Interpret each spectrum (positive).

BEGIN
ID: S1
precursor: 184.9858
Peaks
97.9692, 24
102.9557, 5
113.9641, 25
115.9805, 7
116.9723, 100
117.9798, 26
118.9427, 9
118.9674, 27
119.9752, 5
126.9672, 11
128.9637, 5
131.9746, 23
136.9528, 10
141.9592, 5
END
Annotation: Likely inorganic or metal-containing ion. tR 12.2 min.

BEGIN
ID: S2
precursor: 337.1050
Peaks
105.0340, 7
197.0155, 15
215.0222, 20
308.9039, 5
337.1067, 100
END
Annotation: Best ion formula, uncertain: C18H18NaO5+. This scan alone may not settle the call. tR 12.3 min.

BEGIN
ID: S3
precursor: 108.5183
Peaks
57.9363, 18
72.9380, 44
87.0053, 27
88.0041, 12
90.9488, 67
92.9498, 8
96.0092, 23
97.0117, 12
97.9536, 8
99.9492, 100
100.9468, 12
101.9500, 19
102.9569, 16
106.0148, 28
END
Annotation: Likely inorganic or metal-containing ion. This scan alone may not settle the call. tR 12.2 min.

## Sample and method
Sample origin: Homo sapiens
Instrument: maXis
Preparation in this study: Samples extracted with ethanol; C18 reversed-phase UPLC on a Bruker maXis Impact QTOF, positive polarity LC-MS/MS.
Clinical group: healthy late preterm infant
Method: C18 RP-UPLC maXis Impact positive mode
Material: oral cavity swab
Accession: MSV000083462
